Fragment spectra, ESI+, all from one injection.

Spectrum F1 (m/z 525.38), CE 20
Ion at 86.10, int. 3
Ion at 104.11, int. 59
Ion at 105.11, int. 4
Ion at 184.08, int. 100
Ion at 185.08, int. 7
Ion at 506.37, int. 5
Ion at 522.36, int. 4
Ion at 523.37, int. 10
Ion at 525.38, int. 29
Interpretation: Ion formula C26H55NO7P+; adduct and structure open. What was isolated is the M+1 isotope of that ion. Retention time: 271 s.

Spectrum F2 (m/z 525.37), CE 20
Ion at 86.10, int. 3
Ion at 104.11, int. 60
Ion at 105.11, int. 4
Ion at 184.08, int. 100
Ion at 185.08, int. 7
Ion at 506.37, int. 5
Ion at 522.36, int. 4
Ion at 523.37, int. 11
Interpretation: Best ion formula, uncertain: C25H54N2O7P+. This scan alone may not settle the call. Retention time: 274 s.

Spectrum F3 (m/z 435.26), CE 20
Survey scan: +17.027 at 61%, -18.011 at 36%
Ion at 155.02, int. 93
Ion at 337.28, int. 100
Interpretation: Ion formula C21H40O7P+; adduct and structure open. This scan alone may not settle the call. Retention time: 280 s.

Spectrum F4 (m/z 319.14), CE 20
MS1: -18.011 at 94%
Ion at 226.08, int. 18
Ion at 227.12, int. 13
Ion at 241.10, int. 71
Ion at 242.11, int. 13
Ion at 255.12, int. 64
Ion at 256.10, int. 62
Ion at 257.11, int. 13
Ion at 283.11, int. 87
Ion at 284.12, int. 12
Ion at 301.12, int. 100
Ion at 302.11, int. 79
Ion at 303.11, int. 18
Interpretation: Best ion formula, uncertain: C15H19N4O4+. The call may need more than this one scan. Retention time: 324 s.

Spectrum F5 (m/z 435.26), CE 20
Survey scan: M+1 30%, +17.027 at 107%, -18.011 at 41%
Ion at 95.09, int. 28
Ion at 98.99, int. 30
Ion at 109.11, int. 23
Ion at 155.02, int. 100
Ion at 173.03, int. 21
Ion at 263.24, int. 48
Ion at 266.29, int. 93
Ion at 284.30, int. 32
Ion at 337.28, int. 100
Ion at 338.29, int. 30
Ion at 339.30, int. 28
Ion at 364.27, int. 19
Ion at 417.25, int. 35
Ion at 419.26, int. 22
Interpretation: Best ion formula, uncertain: C21H39O9+. The call may need more than this one scan. Retention time: 344 s.

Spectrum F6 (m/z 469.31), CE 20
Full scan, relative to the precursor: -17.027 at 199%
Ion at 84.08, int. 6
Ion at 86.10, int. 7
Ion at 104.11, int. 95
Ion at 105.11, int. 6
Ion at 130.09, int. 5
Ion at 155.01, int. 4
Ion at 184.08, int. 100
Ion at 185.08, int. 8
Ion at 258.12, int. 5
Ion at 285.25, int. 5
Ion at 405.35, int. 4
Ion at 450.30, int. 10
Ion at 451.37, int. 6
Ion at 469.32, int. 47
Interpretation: Ion formula C22H47NO7P+; adduct and structure open. What was isolated is the M+1 isotope of that ion. Retention time: 354 s.

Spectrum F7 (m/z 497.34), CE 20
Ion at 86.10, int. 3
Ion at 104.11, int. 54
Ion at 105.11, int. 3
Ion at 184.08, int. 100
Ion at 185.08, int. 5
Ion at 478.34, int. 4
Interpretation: Best ion formula, uncertain: C24H51NO7P+. What was isolated is the M+1 isotope of that ion. Retention time: 366 s.

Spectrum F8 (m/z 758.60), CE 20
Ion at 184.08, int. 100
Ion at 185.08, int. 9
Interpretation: Ion formula C43H85NO7P+; adduct and structure open. This scan alone may not settle the call. Retention time: 380 s.

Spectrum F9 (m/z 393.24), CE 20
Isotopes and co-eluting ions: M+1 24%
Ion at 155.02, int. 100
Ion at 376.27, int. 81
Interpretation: Ion formula C19H38O6P+; adduct and structure open. This scan alone may not settle the call. Retention time: 386 s.

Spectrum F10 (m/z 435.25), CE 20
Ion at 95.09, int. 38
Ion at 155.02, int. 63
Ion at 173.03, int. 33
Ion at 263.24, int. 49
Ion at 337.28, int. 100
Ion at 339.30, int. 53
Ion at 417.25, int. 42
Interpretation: Ion formula C21H40O7P+; adduct and structure open. This scan alone may not settle the call. Retention time: 390 s.

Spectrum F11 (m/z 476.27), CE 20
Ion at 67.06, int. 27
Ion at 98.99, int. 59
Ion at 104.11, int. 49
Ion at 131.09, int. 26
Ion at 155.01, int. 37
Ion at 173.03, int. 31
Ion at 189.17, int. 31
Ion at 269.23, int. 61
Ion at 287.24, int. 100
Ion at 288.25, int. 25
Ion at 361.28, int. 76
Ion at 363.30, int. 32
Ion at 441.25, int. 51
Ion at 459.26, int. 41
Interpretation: Best ion formula, uncertain: C21H44NNaO7P+. This ion alone may not settle the call. Retention time: 410 s.

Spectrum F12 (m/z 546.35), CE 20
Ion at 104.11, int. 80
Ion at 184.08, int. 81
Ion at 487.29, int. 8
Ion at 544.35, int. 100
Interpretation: Best ion formula, uncertain: C28H51NO7P+. What was isolated is the M+2 isotope of that ion. Retention time: 410 s.

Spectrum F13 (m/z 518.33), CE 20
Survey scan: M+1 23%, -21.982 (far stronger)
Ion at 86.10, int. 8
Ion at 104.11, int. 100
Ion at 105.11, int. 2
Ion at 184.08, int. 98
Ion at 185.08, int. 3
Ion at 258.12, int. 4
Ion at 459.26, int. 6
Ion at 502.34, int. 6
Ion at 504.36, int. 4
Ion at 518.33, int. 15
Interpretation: Ion formula C26H49NO7P+; adduct and structure open. This scan alone may not settle the call. Retention time: 417 s.

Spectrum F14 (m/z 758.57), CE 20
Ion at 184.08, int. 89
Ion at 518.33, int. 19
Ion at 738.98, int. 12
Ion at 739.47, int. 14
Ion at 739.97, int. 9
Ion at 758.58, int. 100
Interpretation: Ion formula C42H81NO8P+; adduct and structure open. This scan alone may not settle the call. Retention time: 422 s.

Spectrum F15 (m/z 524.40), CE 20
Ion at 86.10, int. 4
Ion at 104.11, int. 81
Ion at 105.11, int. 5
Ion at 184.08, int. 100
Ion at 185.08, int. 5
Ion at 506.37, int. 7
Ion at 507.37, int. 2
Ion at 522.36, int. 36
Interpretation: Best ion formula, uncertain: C27H59NO6P+. This scan alone may not settle the call. Retention time: 426 s.

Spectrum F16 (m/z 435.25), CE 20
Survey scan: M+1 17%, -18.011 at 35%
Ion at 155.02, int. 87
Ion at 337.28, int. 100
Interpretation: Best ion formula, uncertain: C21H40O7P+. This scan alone may not settle the call. Retention time: 432 s.

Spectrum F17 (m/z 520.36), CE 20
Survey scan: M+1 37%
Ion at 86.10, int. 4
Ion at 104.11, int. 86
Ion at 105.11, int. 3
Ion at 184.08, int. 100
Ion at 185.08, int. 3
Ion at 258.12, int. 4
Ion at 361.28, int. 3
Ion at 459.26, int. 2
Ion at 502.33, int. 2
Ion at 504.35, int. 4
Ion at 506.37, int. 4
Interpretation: Best ion formula, uncertain: C30H51NO4P+. The call may need more than this one scan. Retention time: 436 s.

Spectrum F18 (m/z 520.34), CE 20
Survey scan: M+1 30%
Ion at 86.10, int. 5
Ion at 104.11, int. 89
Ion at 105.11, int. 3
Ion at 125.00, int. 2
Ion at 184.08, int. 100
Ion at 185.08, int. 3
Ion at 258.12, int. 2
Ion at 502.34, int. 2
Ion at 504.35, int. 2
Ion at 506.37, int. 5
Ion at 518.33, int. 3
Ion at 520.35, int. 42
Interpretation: Ion formula C26H51NO7P+; adduct and structure open. This scan alone may not settle the call. Retention time: 444 s.

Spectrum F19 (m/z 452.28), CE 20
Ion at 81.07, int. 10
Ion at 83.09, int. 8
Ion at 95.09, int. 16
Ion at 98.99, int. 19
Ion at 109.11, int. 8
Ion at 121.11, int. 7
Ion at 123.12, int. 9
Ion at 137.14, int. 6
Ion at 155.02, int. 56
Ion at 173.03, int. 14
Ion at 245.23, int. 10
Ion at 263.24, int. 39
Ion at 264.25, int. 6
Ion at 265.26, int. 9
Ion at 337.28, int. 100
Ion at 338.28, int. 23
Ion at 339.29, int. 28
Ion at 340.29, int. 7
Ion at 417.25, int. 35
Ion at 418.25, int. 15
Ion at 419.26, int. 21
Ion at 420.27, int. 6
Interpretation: Best ion formula, uncertain: C21H43NO7P+. This ion alone may not settle the call. Retention time: 446 s.

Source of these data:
Species: Homo sapiens
Acquired on: Bruker Impact II QqTOF
This injection: clinical group: compensated NAFLD-related cirrhosis; method: HILIC; SeQuant ZIC-pHILIC Column; Bruker Impact II QqTOF; material: serum; chromatography: HILIC; SeQuant ZIC-pHILIC Column
Data set: Cirrhosis-related metabolomics study
